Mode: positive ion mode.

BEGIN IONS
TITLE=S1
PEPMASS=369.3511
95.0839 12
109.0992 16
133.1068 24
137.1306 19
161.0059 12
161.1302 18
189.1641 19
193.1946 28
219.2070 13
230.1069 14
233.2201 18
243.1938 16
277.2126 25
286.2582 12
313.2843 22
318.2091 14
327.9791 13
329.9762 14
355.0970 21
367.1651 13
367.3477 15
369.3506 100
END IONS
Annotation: Best ion formula, uncertain: C27H45+. The call may need more than this one scan. Some main peaks are unassigned, so the spectrum may be mixed. Observed at 11.0 min.

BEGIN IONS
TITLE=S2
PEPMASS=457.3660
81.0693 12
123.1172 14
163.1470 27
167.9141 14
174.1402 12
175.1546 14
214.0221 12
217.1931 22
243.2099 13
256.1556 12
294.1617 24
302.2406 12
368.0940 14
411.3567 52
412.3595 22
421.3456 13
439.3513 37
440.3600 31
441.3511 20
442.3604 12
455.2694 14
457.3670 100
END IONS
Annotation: Ion formula C30H49O3+; adduct and structure open. Observed at 10.2 min.

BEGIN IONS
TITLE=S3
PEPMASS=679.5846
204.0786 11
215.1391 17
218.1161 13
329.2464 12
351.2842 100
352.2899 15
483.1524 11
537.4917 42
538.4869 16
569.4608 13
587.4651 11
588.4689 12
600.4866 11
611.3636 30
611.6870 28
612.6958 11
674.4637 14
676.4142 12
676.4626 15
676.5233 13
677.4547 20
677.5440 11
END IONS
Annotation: Best ion formula, uncertain: C40H80NaO6+. This scan alone may not settle the call. Observed at 10.4 min.

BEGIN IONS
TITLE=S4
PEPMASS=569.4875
115.0862 21 C5H11N2O+
116.0700 3 C5H10NO2+
131.0864 3 C10H11+
195.0934 3
223.2057 8 C15H27O+
282.2741 3
319.2693 6
320.2920 4 C21H38NO+
329.2744 3 C18H37N2O3+
337.2538 4
337.2788 6
338.2679 10 C20H36NO3+
339.2690 4
355.2988 3
356.2934 3
373.3058 4 C20H41N2O4+ (C13H24O lost)
499.4111 3 C28H55N2O5+ (C5H10 lost)
532.3115 3
566.3434 3
567.3607 7
567.4107 10
569.4867 100 C33H65N2O5+ (precursor)
END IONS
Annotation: [M+H]+ of C33H64N2O5; a weak lead is NAOrn 13:0/15:0, CCCCCCCCCCCCC(=O)OC(CCCCCCC)CCCCCCC(=O)NC(CCCN)C(=O)O or something close to it. Observed at 10.6 min.
Chance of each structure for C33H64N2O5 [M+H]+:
5% 5-amino-2-(7-octadecanoyloxydecanoylamino)pentanoic acid, CCCCCCCCCCCCCCCCCC(=O)OC(CCC)CCCCCC(=O)NC(CCCN)C(=O)O
4% NAOrn 13:0/15:0, CCCCCCCCCCCCC(=O)OC(CCCCCCC)CCCCCCC(=O)NC(CCCN)C(=O)O
3% 5-amino-2-(9-undecanoyloxyheptadecanoylamino)pentanoic acid, CCCCCCCCCCC(=O)OC(CCCCCCCC)CCCCCCCC(=O)NC(CCCN)C(=O)O
3% 5-amino-2-(9-decanoyloxyoctadecanoylamino)pentanoic acid, CCCCCCCCCC(=O)OC(CCCCCCCCC)CCCCCCCC(=O)NC(CCCN)C(=O)O
85% none of these

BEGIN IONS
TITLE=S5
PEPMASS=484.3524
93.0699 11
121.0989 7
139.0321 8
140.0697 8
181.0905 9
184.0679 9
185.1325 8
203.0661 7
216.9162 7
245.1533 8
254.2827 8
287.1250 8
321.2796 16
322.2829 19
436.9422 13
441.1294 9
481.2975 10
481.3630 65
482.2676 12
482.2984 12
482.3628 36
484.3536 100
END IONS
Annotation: By mass alone: 93.0699 C7H9+. Observed at 9.8 min.

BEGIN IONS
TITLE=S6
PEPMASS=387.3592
83.0878 12
84.9829 15
109.0981 12
121.0844 22
147.1107 12
163.1452 30
189.1647 36 C14H21+ (C13H26O lost)
203.1772 20 C15H23+ (C12H24O lost)
205.1923 30 C15H25+ (C12H22O lost)
233.2200 12
243.2077 20 C18H27+ (C9H20O lost)
258.2326 17
264.8429 12
273.2635 19
285.2603 15
289.2522 13 C20H33O+ (C7H14 lost)
299.2687 22 C22H35+ (C5H12O lost)
313.2921 18
369.3507 100 C27H45+ (H2O lost)
370.3543 22
385.2550 12
387.3602 39 C27H47O+ (precursor)
END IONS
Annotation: Best ion formula, uncertain: C27H47O+. Likely class: Steroids and steroid derivatives. Observed at 10.2 min.
Chance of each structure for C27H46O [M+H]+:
7% 5alpha-cholest-7-en-3beta-ol, CC(C)CCCC(C)C1CCC2C3=CCC4CC(O)CCC4(C)C3CCC21C
5% 5alpha-cholest-24-en-3beta-ol, CC(C)=CCCC(C)C1CCC2C3CCC4CC(O)CCC4(C)C3CCC12C
4% Doristerol, CC(C)CCCC(C)C1CCC2=C3CCC4CC(O)CCC4(C)C3CCC21C
84% none of these

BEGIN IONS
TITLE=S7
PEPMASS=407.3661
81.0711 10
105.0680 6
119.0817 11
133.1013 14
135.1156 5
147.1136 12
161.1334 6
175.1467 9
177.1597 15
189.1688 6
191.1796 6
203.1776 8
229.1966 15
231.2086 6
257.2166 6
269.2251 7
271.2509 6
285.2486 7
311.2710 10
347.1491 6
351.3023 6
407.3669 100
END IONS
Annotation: Ion formula C30H47+; adduct and structure open. This ion alone may not settle the call. Observed at 11.0 min.

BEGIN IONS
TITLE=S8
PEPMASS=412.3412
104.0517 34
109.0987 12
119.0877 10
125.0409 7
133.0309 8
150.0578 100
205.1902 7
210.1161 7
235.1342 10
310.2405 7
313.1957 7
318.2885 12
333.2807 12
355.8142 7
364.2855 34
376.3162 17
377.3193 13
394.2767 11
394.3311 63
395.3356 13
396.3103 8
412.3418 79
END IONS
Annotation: Mass differences fit H2O to 394.3311. Observed at 9.4 min.

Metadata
Species: Mus musculus
Mass spectrometer: maXis
Preparation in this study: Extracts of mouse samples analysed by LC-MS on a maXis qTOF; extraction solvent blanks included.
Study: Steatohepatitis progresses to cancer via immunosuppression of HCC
Tags: HCC, NAFLD, NASH
MassIVE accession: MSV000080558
